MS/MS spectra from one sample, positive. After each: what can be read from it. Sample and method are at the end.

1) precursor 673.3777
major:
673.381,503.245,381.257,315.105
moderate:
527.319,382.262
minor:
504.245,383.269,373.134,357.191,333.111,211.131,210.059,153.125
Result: [M+Na]+ of C32H58O13; a weak lead is Rha-Rha-C10-C10, CCCCCCCC(CC(=O)O)OC(=O)CC(CCCCCCC)OC1OC(C)C(O)C(O)C1OC1OC(C)C(O)C(O)C1O or something close to it. RT = 4.7 min.
Peaks: 673.381 precursor | 527.319 C26H48NaO9+ (loss of C6H10O4) | 381.257 C20H38NaO5+ | 373.134 C13H25O12+ | 153.125 C8H18NaO+
Chance of each structure for C32H58O13 [M+Na]+: Rha-Rha-C10-C10, CCCCCCCC(CC(=O)O)OC(=O)CC(CCCCCCC)OC1OC(C)C(O)C(O)C1OC1OC(C)C(O)C(O)C1O: 63% | CCCCCCCC(CC(=O)O)OC(=O)CC(CCCCCCC)OC1OC(C)C(O)C(OC2OC(C)C(O)C(O)C2O)C1O: 6% | CCCCCCCC(CC(=O)O)OC(=O)CC(CCCCCCC)OC1(OC2OC(C)C(O)C(O)C2O)COC(C)C(O)C1O: 5% | CCCCCC(C)C(CC(=O)O)OC(=O)CC(OC1OC(C)C(O)C(O)C1OC1OC(C)C(O)C(O)C1O)C(C)CCCCC: 4% | not listed: 22%

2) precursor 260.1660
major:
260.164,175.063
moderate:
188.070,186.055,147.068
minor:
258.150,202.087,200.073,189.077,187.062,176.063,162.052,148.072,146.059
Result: Ion C16H22NO2+, likely [M+H]+ of C16H21NO2; structure open. RT = 4.4 min.
Peaks: 260.164 precursor | 188.070 C11H10NO2+ (loss of C5H12) | 146.059 C9H8NO+ (loss of C7H14O)
Chance of each structure for C16H21NO2 [M+H]+: 2-heptyl-3-hydroxy-4(1H)-Quinolone, CCCCCCCc1nc2ccccc2c(O)c1O: 39% | not listed: 61%

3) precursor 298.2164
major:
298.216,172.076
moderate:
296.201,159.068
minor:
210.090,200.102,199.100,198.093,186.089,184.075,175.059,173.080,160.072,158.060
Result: [M+H]+ of C20H27NO; a weak lead is CCCCCCCCC=CCc1cc(=O)c2ccccc2[nH]1 or something close to it. RT = 4.6 min.
Peaks: 298.216 precursor | 198.093 C13H12NO+ (loss of C7H16) | 186.089 C12H12NO+ (loss of C8H16) | 184.075 C12H10NO+ (loss of C8H18) | 172.076 C11H10NO+ (loss of C9H18) | 158.060 C10H8NO+ (loss of C10H20)
Chance of each structure for C20H27NO [M+H]+: CCCCCCCCC=CCc1cc(=O)c2ccccc2[nH]1: 51% | 2-[(E)-dec-1-enyl]-1-methylquinolin-4-one, CCCCCCCCC=Cc1cc(=O)c2ccccc2n1C: 6% | 2-octyl-1-prop-1-enylquinolin-4-one, CC=Cn1c(CCCCCCCC)cc(=O)c2ccccc21: 4% | not listed: 39%

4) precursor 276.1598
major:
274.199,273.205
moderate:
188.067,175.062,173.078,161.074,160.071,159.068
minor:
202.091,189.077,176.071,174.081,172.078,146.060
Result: Tentative composition C16H22NO3+. Much of the strong signal is not assigned to this ion. RT = 4.6 min

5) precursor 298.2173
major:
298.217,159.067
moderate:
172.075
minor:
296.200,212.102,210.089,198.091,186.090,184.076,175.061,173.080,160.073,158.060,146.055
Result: [M+H]+ of C20H27NO; a weak lead is CCCCCCCCC=CCc1cc(=O)c2ccccc2[nH]1 or something close to it. Likely class: Quinolines and derivatives. RT = 4.7 min.
Peaks: 298.217 precursor | 198.091 C13H12NO+ (loss of C7H16) | 186.090 C12H12NO+ (loss of C8H16) | 184.076 C12H10NO+ (loss of C8H18) | 172.075 C11H10NO+ (loss of C9H18)
Chance of each structure for C20H27NO [M+H]+: CCCCCCCCC=CCc1cc(=O)c2ccccc2[nH]1: 51% | 2-[(E)-dec-1-enyl]-1-methylquinolin-4-one, CCCCCCCCC=Cc1cc(=O)c2ccccc2n1C: 6% | 2-octyl-1-prop-1-enylquinolin-4-one, CC=Cn1c(CCCCCCCC)cc(=O)c2ccccc21: 4% | not listed: 39%

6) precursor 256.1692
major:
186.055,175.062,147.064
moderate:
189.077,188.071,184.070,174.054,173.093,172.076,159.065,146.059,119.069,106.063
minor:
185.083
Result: Tentative composition C17H22NO+. A better scan would help confirm this. Much of the strong signal is not assigned to this ion. RT = 4.2 min

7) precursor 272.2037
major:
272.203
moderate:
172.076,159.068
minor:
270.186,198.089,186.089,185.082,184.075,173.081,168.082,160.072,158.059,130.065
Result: Likely 2-Nonylquinolin-4(1h)-One, CCCCCCCCCc1cc(=O)c2ccccc2[nH]1 or a close isomer (C18H25NO, [M+H]+). Likely class: Quinolines and derivatives. RT = 4.6 min.
Peaks: 272.203 precursor | 186.089 C12H12NO+ (loss of C6H14) | 172.076 C11H10NO+ (loss of C7H16)
Chance of each structure for C18H25NO [M+H]+: 2-Nonylquinolin-4(1h)-One, CCCCCCCCCc1cc(=O)c2ccccc2[nH]1: 33% | 3-methyl-2-octyl-1H-quinolin-4-one, CCCCCCCCc1[nH]c2ccccc2c(=O)c1C: 4% | not listed: 63%

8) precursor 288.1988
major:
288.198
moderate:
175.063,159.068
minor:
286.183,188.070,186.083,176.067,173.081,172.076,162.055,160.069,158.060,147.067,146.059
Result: Tentative composition C18H26NO2+. A better scan would help confirm this. RT = 4.7 min.
Peaks: 288.198 precursor | 188.070 C11H10NO2+ (loss of C7H16) | 172.076 C11H10NO+ (loss of C7H16O) | 162.055 C9H8NO2+ (loss of C9H18) | 158.060 C10H8NO+ (loss of C8H18O) | 146.059 C9H8NO+ (loss of C9H18O)

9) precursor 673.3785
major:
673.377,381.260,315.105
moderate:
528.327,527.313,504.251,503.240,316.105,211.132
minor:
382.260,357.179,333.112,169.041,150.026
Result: [M+Na]+ of C32H58O13; a weak lead is Rha-Rha-C10-C10, CCCCCCCC(CC(=O)O)OC(=O)CC(CCCCCCC)OC1OC(C)C(O)C(O)C1OC1OC(C)C(O)C(O)C1O or something close to it. Likely class: Fatty Acyls. RT = 4.7 min.
Peaks: 673.377 precursor | 527.313 C26H48NaO9+ (loss of C6H10O4)
Chance of each structure for C32H58O13 [M+Na]+: Rha-Rha-C10-C10, CCCCCCCC(CC(=O)O)OC(=O)CC(CCCCCCC)OC1OC(C)C(O)C(O)C1OC1OC(C)C(O)C(O)C1O: 63% | CCCCCCCC(CC(=O)O)OC(=O)CC(CCCCCCC)OC1OC(C)C(O)C(OC2OC(C)C(O)C(O)C2O)C1O: 6% | CCCCCCCC(CC(=O)O)OC(=O)CC(CCCCCCC)OC1(OC2OC(C)C(O)C(O)C2O)COC(C)C(O)C1O: 5% | CCCCCC(C)C(CC(=O)O)OC(=O)CC(OC1OC(C)C(O)C(O)C1OC1OC(C)C(O)C(O)C1O)C(C)CCCCC: 4% | not listed: 22%

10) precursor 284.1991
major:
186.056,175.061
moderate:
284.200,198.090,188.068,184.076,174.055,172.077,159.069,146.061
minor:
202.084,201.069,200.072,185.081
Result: Probably not a sample metabolite as such: calcium adduct ion, CaC13H30N3O+. RT = 4.7 min

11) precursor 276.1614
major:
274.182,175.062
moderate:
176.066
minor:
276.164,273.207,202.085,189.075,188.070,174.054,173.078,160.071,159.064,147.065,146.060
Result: The ion is C16H22NO3+. A better scan would help confirm this. Much of the strong signal is not assigned to this ion. RT = 4.5 min

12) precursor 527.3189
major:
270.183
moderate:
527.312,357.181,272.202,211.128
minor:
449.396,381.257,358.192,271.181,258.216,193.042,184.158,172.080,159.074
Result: [M+Na]+ of C26H48O9; a weak lead is Rha-C10-C10, CCCCCCCC(CC(=O)O)OC(=O)CC(CCCCCCC)OC1OC(C)C(O)C(O)C1O or something close to it. A better scan would help confirm this. RT = 4.4 min.
Peaks: 381.257 C20H38NaO5+ (loss of C6H10O4) | 211.128 C10H20NaO3+
Chance of each structure for C26H48O9 [M+Na]+: Rha-C10-C10, CCCCCCCC(CC(=O)O)OC(=O)CC(CCCCCCC)OC1OC(C)C(O)C(O)C1O: 33% | not listed: 67%

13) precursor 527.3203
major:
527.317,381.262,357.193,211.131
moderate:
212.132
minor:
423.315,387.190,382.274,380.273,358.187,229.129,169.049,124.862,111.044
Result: Likely Rha-C10-C10, CCCCCCCC(CC(=O)O)OC(=O)CC(CCCCCCC)OC1OC(C)C(O)C(O)C1O or a close isomer (C26H48O9, [M+Na]+). RT = 4.7 min.
Peaks: 527.317 precursor | 423.315 C25H43O5+ (loss of CH5NaO4) | 357.193 C18H29O7+ (loss of C8H19NaO2) | 169.049 C8H9O4+ | 111.044 C6H7O2+
Chance of each structure for C26H48O9 [M+Na]+: Rha-C10-C10, CCCCCCCC(CC(=O)O)OC(=O)CC(CCCCCCC)OC1OC(C)C(O)C(O)C1O: 76% | not listed: 24%

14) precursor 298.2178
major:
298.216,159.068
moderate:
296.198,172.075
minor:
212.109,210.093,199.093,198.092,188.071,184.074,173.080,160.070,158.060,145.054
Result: [M+H]+ of C20H27NO; a weak lead is CCCCCCCCC=CCc1cc(=O)c2ccccc2[nH]1 or something close to it. Likely class: Quinolines and derivatives. RT = 4.7 min.
Peaks: 298.216 precursor | 212.109 C14H14NO+ (loss of C6H14) | 198.092 C13H12NO+ (loss of C7H16) | 184.074 C12H10NO+ (loss of C8H18) | 172.075 C11H10NO+ (loss of C9H18) | 158.060 C10H8NO+ (loss of C10H20)
Chance of each structure for C20H27NO [M+H]+: CCCCCCCCC=CCc1cc(=O)c2ccccc2[nH]1: 51% | 2-[(E)-dec-1-enyl]-1-methylquinolin-4-one, CCCCCCCCC=Cc1cc(=O)c2ccccc2n1C: 6% | 2-octyl-1-prop-1-enylquinolin-4-one, CC=Cn1c(CCCCCCCC)cc(=O)c2ccccc21: 4% | not listed: 39%

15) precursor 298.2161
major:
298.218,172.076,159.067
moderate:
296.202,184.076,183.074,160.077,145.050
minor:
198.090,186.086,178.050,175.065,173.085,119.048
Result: [M+H]+ of C20H27NO; a weak lead is CCCCCCCCC=CCc1cc(=O)c2ccccc2[nH]1 or something close to it. Likely class: Quinolines and derivatives. RT = 4.4 min.
Peaks: 298.218 precursor | 198.090 C13H12NO+ (loss of C7H16) | 184.076 C12H10NO+ (loss of C8H18) | 172.076 C11H10NO+ (loss of C9H18) | 160.077 C10H10NO+ (loss of C10H18) | 119.048 C8H7O+ (loss of C12H21N)
Chance of each structure for C20H27NO [M+H]+: CCCCCCCCC=CCc1cc(=O)c2ccccc2[nH]1: 50% | 2-[(E)-dec-1-enyl]-1-methylquinolin-4-one, CCCCCCCCC=Cc1cc(=O)c2ccccc2n1C: 6% | 2-octyl-1-prop-1-enylquinolin-4-one, CC=Cn1c(CCCCCCCC)cc(=O)c2ccccc21: 4% | not listed: 40%

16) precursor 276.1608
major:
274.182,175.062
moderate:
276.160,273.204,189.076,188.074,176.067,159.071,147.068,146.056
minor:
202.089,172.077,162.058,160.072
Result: The ion is C16H22NO3+. A better scan would help confirm this. Much of the strong signal is not assigned to this ion. RT = 4.3 min

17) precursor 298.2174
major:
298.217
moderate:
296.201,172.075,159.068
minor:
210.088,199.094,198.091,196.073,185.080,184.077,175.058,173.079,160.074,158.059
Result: [M+H]+ of C20H27NO; a weak lead is CCCCCCCCC=CCc1cc(=O)c2ccccc2[nH]1 or something close to it. RT = 4.7 min.
Peaks: 298.217 precursor | 198.091 C13H12NO+ (loss of C7H16) | 184.077 C12H10NO+ (loss of C8H18) | 172.075 C11H10NO+ (loss of C9H18) | 160.074 C10H10NO+ (loss of C10H18) | 158.059 C10H8NO+ (loss of C10H20)
Chance of each structure for C20H27NO [M+H]+: CCCCCCCCC=CCc1cc(=O)c2ccccc2[nH]1: 51% | 2-[(E)-dec-1-enyl]-1-methylquinolin-4-one, CCCCCCCCC=Cc1cc(=O)c2ccccc2n1C: 6% | 2-octyl-1-prop-1-enylquinolin-4-one, CC=Cn1c(CCCCCCCC)cc(=O)c2ccccc21: 4% | not listed: 39%

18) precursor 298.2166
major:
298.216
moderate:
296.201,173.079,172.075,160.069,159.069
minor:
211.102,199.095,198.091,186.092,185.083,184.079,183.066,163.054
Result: [M+H]+ of C20H27NO; a weak lead is CCCCCCCCC=CCc1cc(=O)c2ccccc2[nH]1 or something close to it. RT = 4.5 min.
Peaks: 298.216 precursor | 198.091 C13H12NO+ (loss of C7H16) | 186.092 C12H12NO+ (loss of C8H16) | 172.075 C11H10NO+ (loss of C9H18) | 163.054 C13H7+ (loss of C7H21NO)
Chance of each structure for C20H27NO [M+H]+: CCCCCCCCC=CCc1cc(=O)c2ccccc2[nH]1: 50% | 2-[(E)-dec-1-enyl]-1-methylquinolin-4-one, CCCCCCCCC=Cc1cc(=O)c2ccccc2n1C: 6% | 2-octyl-1-prop-1-enylquinolin-4-one, CC=Cn1c(CCCCCCCC)cc(=O)c2ccccc21: 4% | not listed: 40%

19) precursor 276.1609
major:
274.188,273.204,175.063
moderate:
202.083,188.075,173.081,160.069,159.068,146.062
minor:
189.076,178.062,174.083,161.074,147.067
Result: Ion C16H22NO3+, likely [M+H]+ of C16H21NO3; structure open. Much of the strong signal is not assigned to this ion. RT = 4.6 min

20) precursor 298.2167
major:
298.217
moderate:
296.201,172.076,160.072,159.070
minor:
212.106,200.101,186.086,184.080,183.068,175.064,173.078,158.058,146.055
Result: Tentative composition C20H28NO+. A better scan would help confirm this. RT = 4.5 min

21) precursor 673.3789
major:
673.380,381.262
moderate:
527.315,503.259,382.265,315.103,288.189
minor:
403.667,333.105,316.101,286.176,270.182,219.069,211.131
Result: [M+Na]+ of C32H58O13; a weak lead is Rha-Rha-C10-C10, CCCCCCCC(CC(=O)O)OC(=O)CC(CCCCCCC)OC1OC(C)C(O)C(O)C1OC1OC(C)C(O)C(O)C1O or something close to it. Likely class: Fatty Acyls. A better scan would help confirm this. RT = 4.4 min.
Peaks: 673.380 precursor | 527.315 C26H48NaO9+ (loss of C6H10O4) | 333.105 C10H21O12+
Chance of each structure for C32H58O13 [M+Na]+: Rha-Rha-C10-C10, CCCCCCCC(CC(=O)O)OC(=O)CC(CCCCCCC)OC1OC(C)C(O)C(O)C1OC1OC(C)C(O)C(O)C1O: 54% | CCCCCCCC(CC(=O)O)OC(=O)CC(CCCCCCC)OC1OC(C)C(O)C(OC2OC(C)C(O)C(O)C2O)C1O: 4% | CCCCCCCC(CC(=O)O)OC(=O)CC(CCCCCCC)OC1(OC2OC(C)C(O)C(O)C2O)COC(C)C(O)C1O: 4% | CCCCCC(C)C(CC(=O)O)OC(=O)CC(OC1OC(C)C(O)C(O)C1OC1OC(C)C(O)C(O)C1O)C(C)CCCCC: 3% | not listed: 35%

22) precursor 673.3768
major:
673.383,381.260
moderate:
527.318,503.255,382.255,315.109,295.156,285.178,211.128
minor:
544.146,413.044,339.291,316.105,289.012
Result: Tentative composition C32H58NaO13+. RT = 4.5 min.
Peaks: 673.383 precursor | 527.318 C26H48NaO9+ (loss of C6H10O4) | 339.291 C21H39O3+ | 315.109 C14H19O8+ | 295.156 C16H23O5+ | 211.128 C10H20NaO3+
Chance of each structure for C32H58O13 [M+Na]+: Rha-Rha-C10-C10, CCCCCCCC(CC(=O)O)OC(=O)CC(CCCCCCC)OC1OC(C)C(O)C(O)C1OC1OC(C)C(O)C(O)C1O: 39% | CCCCCCCC(CC(=O)O)OC(=O)CC(CCCCCCC)OC1OC(C)C(O)C(OC2OC(C)C(O)C(O)C2O)C1O: 12% | CC1OC(OC2C(OCCCCCCCCCC(=O)OCCCCCCCCCC(=O)O)OC(C)C(O)C2O)C(O)C(O)C1O: 3% | not listed: 46%

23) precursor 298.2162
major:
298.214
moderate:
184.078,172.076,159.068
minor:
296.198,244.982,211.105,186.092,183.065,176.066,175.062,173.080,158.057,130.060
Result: Ion C20H28NO+, likely [M+H]+ of C20H27NO; structure open. RT = 4.4 min

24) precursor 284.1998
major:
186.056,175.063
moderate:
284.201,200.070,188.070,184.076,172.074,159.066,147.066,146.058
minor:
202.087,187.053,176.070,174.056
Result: Probably not a sample metabolite as such: calcium adduct ion, CaC13H30N3O+. RT = 4.8 min

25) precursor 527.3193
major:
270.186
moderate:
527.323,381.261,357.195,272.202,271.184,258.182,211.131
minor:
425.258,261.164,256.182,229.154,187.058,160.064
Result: [M+Na]+ of C26H48O9; a weak lead is Rha-C10-C10, CCCCCCCC(CC(=O)O)OC(=O)CC(CCCCCCC)OC1OC(C)C(O)C(O)C1O or something close to it. A better scan would help confirm this. RT = 4.3 min.
Peaks: 527.323 precursor | 425.258 C23H37O7+ (loss of C3H11NaO2) | 381.261 C20H38NaO5+ (loss of C6H10O4) | 229.154 C14H22NaO+
Chance of each structure for C26H48O9 [M+Na]+: Rha-C10-C10, CCCCCCCC(CC(=O)O)OC(=O)CC(CCCCCCC)OC1OC(C)C(O)C(O)C1O: 33% | not listed: 67%

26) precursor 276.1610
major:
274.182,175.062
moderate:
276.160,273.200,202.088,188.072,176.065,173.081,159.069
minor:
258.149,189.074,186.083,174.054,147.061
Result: Ion C16H22NO3+, likely [M+H]+ of C16H21NO3; structure open. RT = 4.3 min

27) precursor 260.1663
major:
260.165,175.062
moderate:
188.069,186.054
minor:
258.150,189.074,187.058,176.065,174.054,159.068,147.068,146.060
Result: Ion C16H22NO2+, likely [M+H]+ of C16H21NO2; structure open. RT = 4.4 min.
Peaks: 260.165 precursor | 188.069 C11H10NO2+ (loss of C5H12) | 146.060 C9H8NO+ (loss of C7H14O)
Chance of each structure for C16H21NO2 [M+H]+: 2-heptyl-3-hydroxy-4(1H)-Quinolone, CCCCCCCc1nc2ccccc2c(O)c1O: 39% | not listed: 61%

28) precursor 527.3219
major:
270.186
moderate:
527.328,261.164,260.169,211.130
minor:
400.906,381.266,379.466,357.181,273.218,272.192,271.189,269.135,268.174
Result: Tentative composition C26H48NaO9+. Much of the strong signal is not assigned to this ion. RT = 4.2 min

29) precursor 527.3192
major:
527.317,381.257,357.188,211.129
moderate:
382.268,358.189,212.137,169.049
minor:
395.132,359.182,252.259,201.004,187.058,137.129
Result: Likely Rha-C10-C10, CCCCCCCC(CC(=O)O)OC(=O)CC(CCCCCCC)OC1OC(C)C(O)C(O)C1O or a close isomer (C26H48O9, [M+Na]+). RT = 4.7 min.
Peaks: 527.317 precursor | 381.257 C20H38NaO5+ (loss of C6H10O4) | 211.129 C10H20NaO3+ | 201.004 C7H5O7+ | 169.049 C8H9O4+
Chance of each structure for C26H48O9 [M+Na]+: Rha-C10-C10, CCCCCCCC(CC(=O)O)OC(=O)CC(CCCCCCC)OC1OC(C)C(O)C(O)C1O: 78% | not listed: 22%

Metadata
Source: Pseudomonas aeruginosa
Acquired on: microTOF LC
Sample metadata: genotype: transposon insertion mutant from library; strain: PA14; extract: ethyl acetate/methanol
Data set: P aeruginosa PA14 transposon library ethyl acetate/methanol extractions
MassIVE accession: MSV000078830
